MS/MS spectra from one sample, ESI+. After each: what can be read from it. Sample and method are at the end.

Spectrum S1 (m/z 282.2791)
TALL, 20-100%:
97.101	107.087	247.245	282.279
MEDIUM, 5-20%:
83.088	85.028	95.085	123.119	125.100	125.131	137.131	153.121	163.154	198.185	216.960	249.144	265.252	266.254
The ion is C18H36NO+. Elutes at 11.4 min.

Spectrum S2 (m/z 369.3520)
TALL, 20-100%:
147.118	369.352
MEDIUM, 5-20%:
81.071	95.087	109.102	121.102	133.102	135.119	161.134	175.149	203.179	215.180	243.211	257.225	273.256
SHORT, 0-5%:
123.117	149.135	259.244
[M+H-H2O]+ of C27H46O; best candidate, uncertain: Cholesterol, CC(C)CCCC(C)C1CCC2C3CC=C4CC(O)CCC4(C)C3CCC12C. Class: Steroids and steroid derivatives. (p = 0.60). Elutes at 11.4 min.
Annotated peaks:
81.071 C6H9+
95.087 C7H11+
109.102 C8H13+
121.102 C9H13+
123.117 C9H15+
133.102 C10H13+
147.118 C11H15+
161.134 C12H17+
175.149 C13H19+
243.211 C18H27+
259.244 C19H31+
369.352 C27H45+ (precursor)
Chance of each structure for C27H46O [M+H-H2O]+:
0.60 Cholesterol, CC(C)CCCC(C)C1CCC2C3CC=C4CC(O)CCC4(C)C3CCC12C
0.40 not listed

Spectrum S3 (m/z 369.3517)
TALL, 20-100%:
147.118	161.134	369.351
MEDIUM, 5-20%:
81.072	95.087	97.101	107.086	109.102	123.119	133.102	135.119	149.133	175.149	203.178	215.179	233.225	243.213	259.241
By mass alone: 161.134 C12H17+, 149.133 C11H17+, 147.118 C11H15+, 133.102 C10H13+, 109.102 C8H13+, 107.086 C8H11+, 97.101 C7H13+, 95.087 C7H11+. Elutes at 11.4 min.

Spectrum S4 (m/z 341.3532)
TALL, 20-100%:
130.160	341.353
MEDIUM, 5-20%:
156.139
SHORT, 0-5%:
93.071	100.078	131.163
Ion formula probably C21H45N2O+. A better scan would help confirm this. (p = 0.75). Elutes at 11.5 min.
Annotated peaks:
93.071 C7H9+
130.160 C8H20N+
156.139 C9H18NO+
341.353 C21H45N2O+ (precursor)
Chance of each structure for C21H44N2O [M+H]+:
0.13 1-dodecyl-3-(2,2,3,3-tetramethylbutyl)urea, CCCCCCCCCCCCNC(=O)NCC(C)(C)C(C)(C)C
0.04 1-dodecyl-3-octylurea, CCCCCCCCCCCCNC(=O)NCCCCCCCC
0.83 not listed

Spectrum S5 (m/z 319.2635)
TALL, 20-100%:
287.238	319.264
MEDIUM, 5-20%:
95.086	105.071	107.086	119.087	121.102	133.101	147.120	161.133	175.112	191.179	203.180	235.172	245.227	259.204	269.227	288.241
Tentatively the lipid FA 20:4 methyl ester (C21H34O2, [M+H]+). (p = 0.54). Elutes at 11.5 min.
Annotated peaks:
95.086 C7H11+
105.071 C8H9+
107.086 C8H11+
119.087 C9H11+
121.102 C9H13+
161.133 C12H17+
175.112 C12H15O+
203.180 C15H23+
235.172 C15H23O2+
269.227 C20H29+
287.238 C20H31O+
319.264 C21H35O2+ (precursor)

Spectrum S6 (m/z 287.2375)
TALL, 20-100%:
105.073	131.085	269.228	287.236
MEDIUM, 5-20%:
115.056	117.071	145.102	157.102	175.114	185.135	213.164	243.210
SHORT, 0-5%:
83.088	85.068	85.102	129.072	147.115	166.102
Mass differences fit H2O to 269.228. By mass alone: 157.102 C12H13+, 145.102 C11H13+, 117.071 C9H9+, 85.102 C6H13+. Elutes at 11.5 min.

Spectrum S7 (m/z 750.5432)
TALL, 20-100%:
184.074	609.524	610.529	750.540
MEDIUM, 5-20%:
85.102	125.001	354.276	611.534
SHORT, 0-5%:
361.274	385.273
The ion is C43H77NO7P+. Class: Glycerophospholipids. (p = 0.99). Elutes at 11.5 min.
Annotated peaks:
85.102 C6H13+
125.001 C2H6O4P+
184.074 C5H15NO4P+
385.273 C18H42O6P+
750.540 C43H77NO7P+ (precursor)

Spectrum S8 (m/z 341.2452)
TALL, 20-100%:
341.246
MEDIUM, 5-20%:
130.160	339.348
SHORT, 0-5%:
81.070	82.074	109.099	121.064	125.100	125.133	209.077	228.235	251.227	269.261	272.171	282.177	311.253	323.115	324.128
The ion is C21H34NaO2+. This ion alone may not settle the call. Elutes at 11.5 min.

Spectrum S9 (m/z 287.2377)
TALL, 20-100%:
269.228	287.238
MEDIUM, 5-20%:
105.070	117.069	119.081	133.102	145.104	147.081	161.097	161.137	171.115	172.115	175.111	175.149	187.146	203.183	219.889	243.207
The ion is C20H31O+. May be an in-source fragment. Elutes at 11.5 min.

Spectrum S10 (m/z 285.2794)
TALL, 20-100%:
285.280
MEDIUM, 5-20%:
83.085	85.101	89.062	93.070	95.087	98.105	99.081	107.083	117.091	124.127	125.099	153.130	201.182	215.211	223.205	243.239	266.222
Ion formula probably C18H37O2+. Elutes at 11.6 min.

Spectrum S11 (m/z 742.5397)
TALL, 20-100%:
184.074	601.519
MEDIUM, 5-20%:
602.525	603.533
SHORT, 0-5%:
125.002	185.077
The ion is C41H77NO8P+. Class: Glycerophospholipids. A better scan would help confirm this. (p = 0.96). Elutes at 11.7 min.
Annotated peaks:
184.074 C5H15NO4P+

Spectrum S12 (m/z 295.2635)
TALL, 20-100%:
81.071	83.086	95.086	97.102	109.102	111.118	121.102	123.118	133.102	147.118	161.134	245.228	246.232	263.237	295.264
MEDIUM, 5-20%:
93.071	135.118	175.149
Ion C19H35O2+, likely [M+H]+ of C19H34O2; structure open. Class: Fatty Acyls. (p = 0.83). Elutes at 11.7 min.
Annotated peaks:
81.071 C6H9+
83.086 C6H11+
93.071 C7H9+
95.086 C7H11+
97.102 C7H13+
109.102 C8H13+
111.118 C8H15+
121.102 C9H13+
123.118 C9H15+
133.102 C10H13+
135.118 C10H15+
147.118 C11H15+
161.134 C12H17+
245.228 C18H29+
295.264 C19H35O2+ (precursor)

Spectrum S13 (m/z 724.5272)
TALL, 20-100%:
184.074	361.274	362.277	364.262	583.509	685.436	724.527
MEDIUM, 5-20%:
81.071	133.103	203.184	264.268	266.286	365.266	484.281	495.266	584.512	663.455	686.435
The ion is C41H75NO7P+. A better scan would help confirm this. Elutes at 11.7 min.

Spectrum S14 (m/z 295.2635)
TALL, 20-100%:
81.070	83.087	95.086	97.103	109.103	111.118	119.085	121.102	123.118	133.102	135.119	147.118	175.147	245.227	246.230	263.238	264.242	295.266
The ion is C19H35O2+. Class: Fatty Acyls. A better scan would help confirm this. (p = 0.94). Elutes at 11.7 min.
Annotated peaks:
81.070 C6H9+
95.086 C7H11+
97.103 C7H13+
109.103 C8H13+
111.118 C8H15+
119.085 C9H11+
121.102 C9H13+
123.118 C9H15+
133.102 C10H13+
147.118 C11H15+
245.227 C18H29+
263.238 C18H31O+
295.266 C19H35O2+ (precursor)

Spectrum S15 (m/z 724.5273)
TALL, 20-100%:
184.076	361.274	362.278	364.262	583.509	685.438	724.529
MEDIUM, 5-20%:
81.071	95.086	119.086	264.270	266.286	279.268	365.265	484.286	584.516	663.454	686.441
The ion is C41H75NO7P+. A better scan would help confirm this. Elutes at 11.7 min.

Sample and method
Sample origin: Mus musculus
MS platform: maXis 4G
Study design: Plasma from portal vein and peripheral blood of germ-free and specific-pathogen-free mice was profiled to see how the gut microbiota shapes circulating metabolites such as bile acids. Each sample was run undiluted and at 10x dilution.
Sample metadata: material: peripheral blood plasma; setting: germ-free; extract: methanol; dose: undiluted
Project: GF vs SPF murine portal peripheral blood
